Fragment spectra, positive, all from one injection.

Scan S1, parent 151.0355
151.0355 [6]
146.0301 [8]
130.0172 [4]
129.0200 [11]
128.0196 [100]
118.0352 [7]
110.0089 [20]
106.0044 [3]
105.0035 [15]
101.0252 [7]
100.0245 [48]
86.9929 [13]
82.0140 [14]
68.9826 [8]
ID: Probably not a sample metabolite as such: magnesium adduct ion, MgC5H7N2O2+. tR 297 s.

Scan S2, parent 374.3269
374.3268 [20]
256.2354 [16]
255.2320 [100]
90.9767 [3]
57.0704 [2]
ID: Tentatively bis(2-hydroxyethyl)-methyl-(2-tetradecanoyloxyethyl)azanium, CCCCCCCCCCCCCC(=O)OCC[N+](C)(CCO)CCO or a related isomer (C21H44NO4, [M]+). tR 297 s.
Candidates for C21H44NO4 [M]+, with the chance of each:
bis(2-hydroxyethyl)-methyl-(2-tetradecanoyloxyethyl)azanium, CCCCCCCCCCCCCC(=O)OCC[N+](C)(CCO)CCO (0.60)
other (0.40)
Peak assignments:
255.2320 = C16H31O2+ (C5H13NO2 lost)
374.3268 = C21H44NO4+ (precursor)

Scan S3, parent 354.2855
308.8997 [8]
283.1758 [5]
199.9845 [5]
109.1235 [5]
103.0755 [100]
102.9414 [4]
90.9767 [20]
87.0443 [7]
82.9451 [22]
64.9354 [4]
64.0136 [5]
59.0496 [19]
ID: Likely formula C17H36O6 ([M+NH4]+, ion C17H40NO6+). Class: Organooxygen compounds. tR 298 s.
Candidates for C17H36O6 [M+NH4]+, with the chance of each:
CCCCCCOCCOCCOCCOCCOCCOC (0.15)
other (0.85)
Peak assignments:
59.0496 = C3H7O+
87.0443 = C4H7O2+
103.0755 = C5H11O2+

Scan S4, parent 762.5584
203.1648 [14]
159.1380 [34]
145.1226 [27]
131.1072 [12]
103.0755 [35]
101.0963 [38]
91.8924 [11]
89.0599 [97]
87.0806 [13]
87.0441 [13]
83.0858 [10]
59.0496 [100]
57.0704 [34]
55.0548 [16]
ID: Tentative composition C37H80NO14+. Class: Organooxygen compounds. tR 299 s.
Peak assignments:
55.0548 = C4H7+
57.0704 = C4H9+
59.0496 = C3H7O+
83.0858 = C6H11+
87.0441 = C4H7O2+
87.0806 = C5H11O+
89.0599 = C4H9O2+
101.0963 = C6H13O+
103.0755 = C5H11O2+
131.1072 = C7H15O2+
145.1226 = C8H17O2+
159.1380 = C9H19O2+
203.1648 = C11H23O3+

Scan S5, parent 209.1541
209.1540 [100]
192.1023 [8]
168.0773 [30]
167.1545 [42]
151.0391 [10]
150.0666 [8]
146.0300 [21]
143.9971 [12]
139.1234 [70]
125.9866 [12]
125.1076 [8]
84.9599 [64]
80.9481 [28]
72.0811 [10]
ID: Tentative composition C13H21O2+. This spectrum alone may not be enough to confirm it. Some main peaks are unassigned, so the spectrum may be mixed. tR 301 s.

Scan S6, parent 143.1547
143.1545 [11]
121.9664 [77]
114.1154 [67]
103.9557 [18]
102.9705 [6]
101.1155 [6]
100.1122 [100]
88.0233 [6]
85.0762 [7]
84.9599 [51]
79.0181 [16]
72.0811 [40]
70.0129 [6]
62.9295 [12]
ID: Likely formula C8H18N2 ([M+H]+, ion C8H19N2+). tR 303 s.
Peak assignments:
72.0811 = C4H10N+ (C4H9N lost)
85.0762 = C4H9N2+ (C4H10 lost)
100.1122 = C6H14N+ (C2H5N lost)
143.1545 = C8H19N2+ (precursor)

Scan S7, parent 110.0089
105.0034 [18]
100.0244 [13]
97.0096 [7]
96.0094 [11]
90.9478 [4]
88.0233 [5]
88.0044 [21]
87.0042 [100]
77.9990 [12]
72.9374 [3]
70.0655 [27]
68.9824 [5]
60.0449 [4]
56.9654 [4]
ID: Probably not a sample metabolite as such: magnesium adduct ion, MgC3H4NO2+. tR 303 s.

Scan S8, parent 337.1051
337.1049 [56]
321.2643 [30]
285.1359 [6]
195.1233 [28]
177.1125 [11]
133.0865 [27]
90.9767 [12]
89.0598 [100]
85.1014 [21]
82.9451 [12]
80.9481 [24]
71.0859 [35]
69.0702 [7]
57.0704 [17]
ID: Tentative composition C18H18NaO5+. Another ion of the same compound would help confirm this. tR 304 s.
Peak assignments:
57.0704 = C4H9+
69.0702 = C5H9+
71.0859 = C5H11+
85.1014 = C6H13+
337.1049 = C18H18NaO5+ (precursor)

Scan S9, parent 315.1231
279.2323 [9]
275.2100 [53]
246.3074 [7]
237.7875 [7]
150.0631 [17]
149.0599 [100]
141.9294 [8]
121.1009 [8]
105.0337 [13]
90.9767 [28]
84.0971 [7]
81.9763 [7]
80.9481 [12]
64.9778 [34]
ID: [M+H]+ of C18H18O5, probably Diethylene glycol dibenzoate, O=C(OCCOCCOC(=O)c1ccccc1)c1ccccc1. Some main peaks are unassigned, so the spectrum may be mixed. tR 304 s.

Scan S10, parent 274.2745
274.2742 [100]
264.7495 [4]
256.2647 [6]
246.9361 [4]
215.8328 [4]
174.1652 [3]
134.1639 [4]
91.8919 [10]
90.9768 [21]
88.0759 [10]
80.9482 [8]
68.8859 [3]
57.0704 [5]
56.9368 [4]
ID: Ion formula C16H36NO2+; adduct and structure open. tR 307 s.

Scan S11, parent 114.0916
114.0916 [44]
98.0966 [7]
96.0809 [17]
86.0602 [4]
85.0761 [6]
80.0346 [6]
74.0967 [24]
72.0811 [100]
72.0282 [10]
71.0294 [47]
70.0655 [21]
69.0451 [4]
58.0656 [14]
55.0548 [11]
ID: Likely formula C6H11NO ([M+H]+, ion C6H12NO+). tR 308 s.
Candidates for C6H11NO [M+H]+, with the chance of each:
3-iminohexan-2-one, CCCC(=N)C(C)=O (0.08)
2-Acetylpyrrolidine, CC(=O)C1CCCN1 (0.05)
5-iminohexan-2-one, CC(=N)CCC(C)=O (0.03)
other (0.84)
Peak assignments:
55.0548 = C4H7+ (C2H5NO lost)
58.0656 = C3H8N+ (C3H4O lost)
70.0655 = C4H8N+ (C2H4O lost)
72.0811 = C4H10N+ (C2H2O lost)
96.0809 = C6H10N+ (H2O lost)
114.0916 = C6H12NO+ (precursor)

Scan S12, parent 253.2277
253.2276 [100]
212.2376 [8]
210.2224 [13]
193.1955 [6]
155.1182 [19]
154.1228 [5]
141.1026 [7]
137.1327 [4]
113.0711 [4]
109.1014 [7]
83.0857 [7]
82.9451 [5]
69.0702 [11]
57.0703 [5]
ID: Tentative composition C15H29N2O+. A better scan would help confirm this. tR 309 s.
Peak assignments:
57.0703 = C4H9+ (C11H20N2O lost)
69.0702 = C5H9+ (C10H20N2O lost)
83.0857 = C6H11+ (C9H18N2O lost)
109.1014 = C8H13+ (C7H16N2O lost)
113.0711 = C5H9N2O+ (C10H20 lost)
137.1327 = C10H17+ (C5H12N2O lost)
141.1026 = C7H13N2O+ (C8H16 lost)
154.1228 = C9H16NO+ (C6H13N lost)
155.1182 = C8H15N2O+ (C7H14 lost)
193.1955 = C14H25+ (CH4N2O lost)
210.2224 = C14H28N+ (HNCO lost)
253.2276 = C15H29N2O+ (precursor)

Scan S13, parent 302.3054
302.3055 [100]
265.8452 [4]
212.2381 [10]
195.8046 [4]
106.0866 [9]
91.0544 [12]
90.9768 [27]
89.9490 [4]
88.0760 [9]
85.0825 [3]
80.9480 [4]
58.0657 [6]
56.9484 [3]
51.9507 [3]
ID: Tentative composition C18H40NO2+. A better scan would help confirm this. tR 310 s.

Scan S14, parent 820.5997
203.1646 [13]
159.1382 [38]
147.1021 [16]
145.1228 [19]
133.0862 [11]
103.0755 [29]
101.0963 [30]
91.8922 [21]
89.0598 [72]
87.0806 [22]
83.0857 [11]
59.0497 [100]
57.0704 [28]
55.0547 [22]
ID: Tentative composition C40H86NO15+. tR 311 s.
Peak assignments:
55.0547 = C4H7+
57.0704 = C4H9+
59.0497 = C3H7O+
83.0857 = C6H11+
87.0806 = C5H11O+
89.0598 = C4H9O2+
101.0963 = C6H13O+
103.0755 = C5H11O2+
133.0862 = C6H13O3+
145.1228 = C8H17O2+
147.1021 = C7H15O3+
159.1382 = C9H19O2+
203.1646 = C11H23O3+

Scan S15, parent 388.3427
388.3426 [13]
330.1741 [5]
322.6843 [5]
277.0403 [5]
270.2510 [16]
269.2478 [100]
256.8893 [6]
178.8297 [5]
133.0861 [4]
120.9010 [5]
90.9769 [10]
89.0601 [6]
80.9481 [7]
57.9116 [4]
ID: Tentative composition C22H46NO4+. tR 312 s.
Peak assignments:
269.2478 = C17H33O2+ (C5H13NO2 lost)
388.3426 = C22H46NO4+ (precursor)

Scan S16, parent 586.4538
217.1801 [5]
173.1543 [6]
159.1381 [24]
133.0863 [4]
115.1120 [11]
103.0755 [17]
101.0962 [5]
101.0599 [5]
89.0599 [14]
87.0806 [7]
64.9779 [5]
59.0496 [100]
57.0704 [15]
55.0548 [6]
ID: Likely formula C29H60O10 ([M+NH4]+, ion C29H64NO10+). Class: Organooxygen compounds. tR 313 s.
Peak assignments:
55.0548 = C4H7+
57.0704 = C4H9+
59.0496 = C3H7O+
87.0806 = C5H11O+
89.0599 = C4H9O2+
101.0599 = C5H9O2+
101.0962 = C6H13O+
103.0755 = C5H11O2+
115.1120 = C7H15O+
133.0863 = C6H13O3+
159.1381 = C9H19O2+
173.1543 = C10H21O2+
217.1801 = C12H25O3+

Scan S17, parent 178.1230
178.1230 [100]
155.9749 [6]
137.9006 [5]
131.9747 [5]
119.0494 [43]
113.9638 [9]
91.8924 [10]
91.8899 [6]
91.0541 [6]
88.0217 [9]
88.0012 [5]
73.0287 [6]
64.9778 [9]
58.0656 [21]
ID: Ion formula C11H16NO+; adduct and structure open. A better scan would help confirm this. tR 313 s.

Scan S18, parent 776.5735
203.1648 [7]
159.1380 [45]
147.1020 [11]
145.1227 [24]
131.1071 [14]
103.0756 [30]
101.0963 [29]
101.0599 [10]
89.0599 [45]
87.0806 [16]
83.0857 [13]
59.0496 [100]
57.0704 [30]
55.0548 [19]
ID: Likely formula C38H78O14 ([M+NH4]+, ion C38H82NO14+). tR 314 s.
Peak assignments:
55.0548 = C4H7+
57.0704 = C4H9+
59.0496 = C3H7O+
83.0857 = C6H11+
87.0806 = C5H11O+
89.0599 = C4H9O2+
101.0599 = C5H9O2+
101.0963 = C6H13O+
103.0756 = C5H11O2+
131.1071 = C7H15O2+
145.1227 = C8H17O2+
147.1020 = C7H15O3+
159.1380 = C9H19O2+
203.1648 = C11H23O3+

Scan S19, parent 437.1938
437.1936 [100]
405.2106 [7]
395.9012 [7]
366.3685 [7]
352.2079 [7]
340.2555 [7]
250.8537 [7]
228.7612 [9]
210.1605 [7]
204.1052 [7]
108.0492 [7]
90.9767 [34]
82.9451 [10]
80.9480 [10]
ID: Tentative composition C24H30NaO6+. A better scan would help confirm this. tR 314 s.

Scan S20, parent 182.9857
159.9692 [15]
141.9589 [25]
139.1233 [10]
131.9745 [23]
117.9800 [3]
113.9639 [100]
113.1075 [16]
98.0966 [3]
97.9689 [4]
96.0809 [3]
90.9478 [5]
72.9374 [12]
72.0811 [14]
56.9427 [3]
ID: Reads as inorganic or metal-containing ion. tR 315 s.

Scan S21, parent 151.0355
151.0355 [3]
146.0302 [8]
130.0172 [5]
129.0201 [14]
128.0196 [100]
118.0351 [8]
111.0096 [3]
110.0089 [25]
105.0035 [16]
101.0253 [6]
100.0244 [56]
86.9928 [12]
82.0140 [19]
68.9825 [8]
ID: Probably not a sample metabolite as such: magnesium adduct ion, MgC5H7N2O2+. tR 318 s.

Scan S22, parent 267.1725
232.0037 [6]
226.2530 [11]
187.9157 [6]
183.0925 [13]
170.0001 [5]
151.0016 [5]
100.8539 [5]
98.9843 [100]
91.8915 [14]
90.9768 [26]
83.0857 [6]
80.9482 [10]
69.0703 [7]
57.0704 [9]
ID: Tentatively Tributyl phosphate, CCCCOP(=O)(OCCCC)OCCCC (C12H27O4P, [M+H]+). Class: Organic phosphoric acids and derivatives. tR 319 s.
Candidates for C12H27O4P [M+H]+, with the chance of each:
Tributyl phosphate, CCCCOP(=O)(OCCCC)OCCCC (0.60)
Triisobutyl phosphate, CC(C)COP(=O)(OCC(C)C)OCC(C)C (0.06)
other (0.34)
Peak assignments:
57.0704 = C4H9+
69.0703 = C5H9+ (C7H19O4P lost)
83.0857 = C6H11+ (C6H17O4P lost)
98.9843 = H4O4P+ (C12H24 lost)

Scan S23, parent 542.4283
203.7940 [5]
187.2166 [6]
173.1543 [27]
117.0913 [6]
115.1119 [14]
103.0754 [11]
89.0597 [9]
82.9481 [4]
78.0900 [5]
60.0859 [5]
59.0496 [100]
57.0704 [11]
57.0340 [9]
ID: Fragments with one fitting formula: 173.1543 C10H21O2+, 117.0913 C6H13O2+, 115.1119 C7H15O+, 103.0754 C5H11O2+, 89.0597 C4H9O2+, 59.0496 C3H7O+, 57.0704 C4H9+, 57.0340 C3H5O+. No formula scored well. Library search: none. tR 319 s.

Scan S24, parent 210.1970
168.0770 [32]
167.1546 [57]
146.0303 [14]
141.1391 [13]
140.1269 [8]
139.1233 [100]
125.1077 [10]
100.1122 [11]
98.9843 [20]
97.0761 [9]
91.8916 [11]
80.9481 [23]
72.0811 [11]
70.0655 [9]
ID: Tentative composition C12H24N3+. tR 321 s.
Peak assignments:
70.0655 = C4H8N+ (C8H16N2 lost)
72.0811 = C4H10N+ (C8H14N2 lost)
97.0761 = C5H9N2+ (C7H15N lost)
100.1122 = C6H14N+ (C6H10N2 lost)
125.1077 = C7H13N2+ (C5H11N lost)
139.1233 = C8H15N2+ (C4H9N lost)
141.1391 = C8H17N2+ (C4H7N lost)
167.1546 = C10H19N2+ (C2H5N lost)

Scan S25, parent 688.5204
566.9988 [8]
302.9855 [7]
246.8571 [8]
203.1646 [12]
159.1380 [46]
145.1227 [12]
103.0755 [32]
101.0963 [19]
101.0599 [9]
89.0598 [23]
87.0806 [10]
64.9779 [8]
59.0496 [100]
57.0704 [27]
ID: Likely formula C34H70O12 ([M+NH4]+, ion C34H74NO12+). Class: Organooxygen compounds. tR 321 s.
Peak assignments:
57.0704 = C4H9+
59.0496 = C3H7O+
87.0806 = C5H11O+
89.0598 = C4H9O2+
101.0599 = C5H9O2+
101.0963 = C6H13O+
103.0755 = C5H11O2+
145.1227 = C8H17O2+
159.1380 = C9H19O2+
203.1646 = C11H23O3+

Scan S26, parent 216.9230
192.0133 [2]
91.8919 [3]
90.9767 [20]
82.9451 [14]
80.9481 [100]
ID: Probably not a sample metabolite as such: salt cluster ion, C2O2ClF3Na3+. tR 324 s.

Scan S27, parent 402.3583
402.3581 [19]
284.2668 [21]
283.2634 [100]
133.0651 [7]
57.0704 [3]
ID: Tentatively 2-hexadecanoyloxyethyl-bis(2-hydroxyethyl)-methylazanium, CCCCCCCCCCCCCCCC(=O)OCC[N+](C)(CCO)CCO or a related isomer (C23H48NO4, [M]+). tR 325 s.
Candidates, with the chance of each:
2-hexadecanoyloxyethyl-bis(2-hydroxyethyl)-methylazanium, CCCCCCCCCCCCCCCC(=O)OCC[N+](C)(CCO)CCO as [M]+ (0.70)
2-[2-[2-(methylamino)ethoxy]ethoxy]ethyl hexadecanoate, CCCCCCCCCCCCCCCC(=O)OCCOCCOCCNC as [M+H]+ (0.03)
other (0.27)
Peak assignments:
133.0651 = C9H9O+
283.2634 = C18H35O2+ (C5H13NO2 lost)
402.3581 = C23H48NO4+ (precursor)

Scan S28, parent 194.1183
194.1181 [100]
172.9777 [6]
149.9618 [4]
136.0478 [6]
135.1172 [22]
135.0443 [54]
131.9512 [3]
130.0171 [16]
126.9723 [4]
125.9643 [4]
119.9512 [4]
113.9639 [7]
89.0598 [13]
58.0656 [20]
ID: Tentative composition C11H16NO2+. tR 327 s.
Candidates, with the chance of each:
(3-carboxyphenyl)methyl-trimethylazanium, C[N+](C)(C)Cc1cccc(C(=O)O)c1 as [M]+ (0.34)
(4-carboxyphenyl)methyl-trimethylazanium, C[N+](C)(C)Cc1ccc(C(=O)O)cc1 as [M]+ (0.12)
1,3-Benzodioxolylbutanamine, CCC(N)Cc1ccc2c(c1)OCO2 as [M+H]+ (0.05)
other (0.49)
Peak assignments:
58.0656 = C3H8N+ (C8H8O2 lost)
135.0443 = C8H7O2+ (C3H9N lost)
135.1172 = C10H15+ (CHNO2 lost)
194.1181 = C11H16NO2+ (precursor)

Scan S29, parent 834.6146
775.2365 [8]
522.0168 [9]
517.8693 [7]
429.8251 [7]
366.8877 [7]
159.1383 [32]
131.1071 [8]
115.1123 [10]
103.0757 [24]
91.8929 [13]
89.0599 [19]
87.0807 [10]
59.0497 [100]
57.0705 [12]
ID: Tentative composition C41H88NO15+. tR 329 s.
Peak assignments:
57.0705 = C4H9+
59.0497 = C3H7O+
87.0807 = C5H11O+
89.0599 = C4H9O2+
103.0757 = C5H11O2+
115.1123 = C7H15O+
131.1071 = C7H15O2+
159.1383 = C9H19O2+

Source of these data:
Organism: Homo sapiens
Instrument: Q Exactive
Material: serum
Title: U19 T1000 Serum Untargeted Metabolomics
Repository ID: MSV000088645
